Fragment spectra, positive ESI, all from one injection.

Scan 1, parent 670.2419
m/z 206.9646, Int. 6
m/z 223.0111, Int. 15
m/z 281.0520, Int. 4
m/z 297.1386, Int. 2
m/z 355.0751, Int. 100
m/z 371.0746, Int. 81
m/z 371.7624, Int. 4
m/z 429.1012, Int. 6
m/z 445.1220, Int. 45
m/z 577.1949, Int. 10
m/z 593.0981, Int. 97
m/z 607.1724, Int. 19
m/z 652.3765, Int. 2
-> Likely siloxane background ion. This scan alone may not settle the call. Eluted at 2324 s.

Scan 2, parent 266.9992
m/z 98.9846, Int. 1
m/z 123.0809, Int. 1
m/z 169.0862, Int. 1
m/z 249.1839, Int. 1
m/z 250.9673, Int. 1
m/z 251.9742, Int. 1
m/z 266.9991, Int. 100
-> Likely inorganic or metal-containing ion. This scan alone may not settle the call. Eluted at 2337 s.

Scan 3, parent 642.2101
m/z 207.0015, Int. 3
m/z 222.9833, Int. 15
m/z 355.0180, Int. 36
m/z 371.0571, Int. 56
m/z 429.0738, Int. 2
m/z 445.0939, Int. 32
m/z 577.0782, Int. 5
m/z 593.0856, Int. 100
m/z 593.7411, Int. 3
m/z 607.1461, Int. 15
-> Likely siloxane background ion. This scan alone may not settle the call. Eluted at 2323 s.

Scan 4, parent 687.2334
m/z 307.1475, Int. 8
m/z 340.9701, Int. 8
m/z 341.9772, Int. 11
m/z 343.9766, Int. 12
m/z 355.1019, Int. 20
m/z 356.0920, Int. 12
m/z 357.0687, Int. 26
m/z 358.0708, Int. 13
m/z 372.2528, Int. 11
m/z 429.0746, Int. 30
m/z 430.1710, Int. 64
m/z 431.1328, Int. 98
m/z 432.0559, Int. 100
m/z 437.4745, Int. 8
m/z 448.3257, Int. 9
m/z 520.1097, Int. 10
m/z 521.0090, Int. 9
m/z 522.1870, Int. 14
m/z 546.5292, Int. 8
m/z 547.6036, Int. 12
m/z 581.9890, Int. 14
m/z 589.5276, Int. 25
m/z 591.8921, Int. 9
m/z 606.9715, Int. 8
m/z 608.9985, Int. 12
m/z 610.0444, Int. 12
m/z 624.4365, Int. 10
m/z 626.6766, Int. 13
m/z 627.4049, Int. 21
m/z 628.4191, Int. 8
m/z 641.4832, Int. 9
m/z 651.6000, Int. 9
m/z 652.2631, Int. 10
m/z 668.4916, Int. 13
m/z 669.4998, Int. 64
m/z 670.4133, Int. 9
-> Candidate ion formulas, none certain: C35H40N2NaO9S+, score 0.08. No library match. Eluted at 2343 s.

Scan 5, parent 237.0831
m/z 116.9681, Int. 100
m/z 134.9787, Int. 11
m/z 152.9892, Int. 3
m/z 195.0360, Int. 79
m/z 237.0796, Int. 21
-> Likely calcium adduct ion: CaC8H21O3S+. Eluted at 2364 s.

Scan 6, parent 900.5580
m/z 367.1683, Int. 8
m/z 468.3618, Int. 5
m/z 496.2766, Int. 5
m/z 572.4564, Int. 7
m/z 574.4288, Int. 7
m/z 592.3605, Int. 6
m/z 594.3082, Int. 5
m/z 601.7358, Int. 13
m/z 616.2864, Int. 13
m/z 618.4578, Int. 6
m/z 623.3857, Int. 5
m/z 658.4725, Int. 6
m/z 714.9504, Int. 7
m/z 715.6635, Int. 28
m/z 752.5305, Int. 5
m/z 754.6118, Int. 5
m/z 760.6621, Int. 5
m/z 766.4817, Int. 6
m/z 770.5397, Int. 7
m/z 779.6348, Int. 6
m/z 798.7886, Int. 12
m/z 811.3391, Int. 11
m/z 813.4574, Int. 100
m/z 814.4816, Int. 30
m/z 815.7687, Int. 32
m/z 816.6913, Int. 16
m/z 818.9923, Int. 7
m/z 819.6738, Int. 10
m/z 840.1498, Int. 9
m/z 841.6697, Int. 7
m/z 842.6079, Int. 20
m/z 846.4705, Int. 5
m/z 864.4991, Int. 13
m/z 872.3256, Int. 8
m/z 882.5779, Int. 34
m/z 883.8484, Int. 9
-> Ion formula probably C47H83NO13P+. This ion alone may not settle the call. Eluted at 2307 s.

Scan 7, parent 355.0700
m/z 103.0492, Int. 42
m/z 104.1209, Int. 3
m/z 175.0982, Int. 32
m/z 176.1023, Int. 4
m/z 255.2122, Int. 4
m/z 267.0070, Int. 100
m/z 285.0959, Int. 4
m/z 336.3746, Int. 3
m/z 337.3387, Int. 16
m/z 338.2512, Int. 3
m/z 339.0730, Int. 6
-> Likely siloxane background ion. This scan alone may not settle the call. Eluted at 2335 s.

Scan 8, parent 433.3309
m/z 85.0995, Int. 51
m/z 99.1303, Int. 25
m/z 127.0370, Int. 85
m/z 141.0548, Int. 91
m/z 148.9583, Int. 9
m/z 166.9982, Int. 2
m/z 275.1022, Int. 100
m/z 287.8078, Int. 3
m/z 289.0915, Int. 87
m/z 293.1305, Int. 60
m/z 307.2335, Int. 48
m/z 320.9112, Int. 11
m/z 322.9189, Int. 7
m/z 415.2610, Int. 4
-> Ion formula probably C27H45O4+. This ion alone may not settle the call. Much of the strong signal is not assigned to this ion. Eluted at 2273 s.

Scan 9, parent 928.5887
m/z 286.9579, Int. 29
m/z 287.8921, Int. 4
m/z 313.3787, Int. 2
m/z 623.5315, Int. 100
m/z 664.5371, Int. 5 = C36H74NO9+
m/z 883.5847, Int. 4
m/z 928.5981, Int. 19 = C49H87NO13P+ (precursor)
-> Ion formula probably C49H87NO13P+. This scan alone may not settle the call. Eluted at 2350 s.

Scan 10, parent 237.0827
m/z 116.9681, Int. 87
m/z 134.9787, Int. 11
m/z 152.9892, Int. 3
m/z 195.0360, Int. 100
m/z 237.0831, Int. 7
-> Likely calcium adduct ion: CaC8H21O3S+. Eluted at 2298 s.

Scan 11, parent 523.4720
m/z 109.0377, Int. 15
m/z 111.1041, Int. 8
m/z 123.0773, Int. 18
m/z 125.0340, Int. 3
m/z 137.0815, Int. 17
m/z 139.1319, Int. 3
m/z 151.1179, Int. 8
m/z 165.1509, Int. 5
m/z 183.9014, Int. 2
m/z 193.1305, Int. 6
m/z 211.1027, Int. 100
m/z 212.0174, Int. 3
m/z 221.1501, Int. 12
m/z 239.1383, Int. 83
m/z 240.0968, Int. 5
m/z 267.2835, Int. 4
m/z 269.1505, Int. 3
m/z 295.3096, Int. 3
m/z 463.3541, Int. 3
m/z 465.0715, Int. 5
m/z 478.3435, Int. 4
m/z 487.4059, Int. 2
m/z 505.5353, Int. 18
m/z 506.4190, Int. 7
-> Composition C33H63O4+; not identified further. This scan alone may not settle the call. Eluted at 2322 s.

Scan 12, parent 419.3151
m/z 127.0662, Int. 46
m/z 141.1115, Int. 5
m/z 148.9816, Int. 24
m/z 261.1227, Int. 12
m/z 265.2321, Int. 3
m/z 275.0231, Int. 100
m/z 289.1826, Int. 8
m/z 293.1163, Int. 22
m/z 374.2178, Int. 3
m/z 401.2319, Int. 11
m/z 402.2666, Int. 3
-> Ion formula probably C26H43O4+. This scan alone may not settle the call. Much of the strong signal is not assigned to this ion. Eluted at 2302 s.

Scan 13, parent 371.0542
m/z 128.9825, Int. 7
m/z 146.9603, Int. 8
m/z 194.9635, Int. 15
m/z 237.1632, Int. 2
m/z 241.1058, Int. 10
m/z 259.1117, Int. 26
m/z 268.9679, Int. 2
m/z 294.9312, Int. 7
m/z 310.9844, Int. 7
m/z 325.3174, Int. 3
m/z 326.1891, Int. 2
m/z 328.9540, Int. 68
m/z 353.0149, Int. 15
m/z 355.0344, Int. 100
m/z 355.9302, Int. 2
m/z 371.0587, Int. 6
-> Likely metal adduct ion. This scan alone may not settle the call. Eluted at 2269 s.

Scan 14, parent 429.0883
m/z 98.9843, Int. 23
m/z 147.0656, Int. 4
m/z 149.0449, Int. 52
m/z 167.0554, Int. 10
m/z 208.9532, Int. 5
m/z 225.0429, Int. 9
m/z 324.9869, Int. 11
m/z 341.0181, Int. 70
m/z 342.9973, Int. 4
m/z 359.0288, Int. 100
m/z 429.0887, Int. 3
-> Likely siloxane background ion. Eluted at 2350 s.

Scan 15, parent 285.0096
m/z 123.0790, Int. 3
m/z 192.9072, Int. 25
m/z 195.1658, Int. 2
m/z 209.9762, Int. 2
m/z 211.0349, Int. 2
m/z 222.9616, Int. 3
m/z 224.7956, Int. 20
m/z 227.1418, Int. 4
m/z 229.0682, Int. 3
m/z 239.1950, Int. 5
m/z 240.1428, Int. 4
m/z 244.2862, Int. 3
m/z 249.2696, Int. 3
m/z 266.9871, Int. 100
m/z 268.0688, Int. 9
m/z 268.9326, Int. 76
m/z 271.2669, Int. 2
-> Likely inorganic or metal-containing ion. This scan alone may not settle the call. Eluted at 2348 s.

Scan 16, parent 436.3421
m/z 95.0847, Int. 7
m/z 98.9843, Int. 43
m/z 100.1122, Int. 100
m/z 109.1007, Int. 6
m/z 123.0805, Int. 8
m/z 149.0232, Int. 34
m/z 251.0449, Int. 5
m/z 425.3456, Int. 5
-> Low-mass fragments fit 123.0805 C8H11O+, 109.1007 C8H13+, 100.1122 C6H14N+. Formula: undetermined. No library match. Eluted at 2256 s.

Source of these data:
Sample origin: Mus musculus
Mass spectrometer: LTQ Orbitrap Velos Pro
Time: 2 days
Material: lung
Method: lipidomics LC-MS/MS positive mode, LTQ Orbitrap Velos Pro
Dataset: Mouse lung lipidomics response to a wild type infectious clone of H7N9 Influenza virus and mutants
Keywords: omics, lipidomics, H7N9
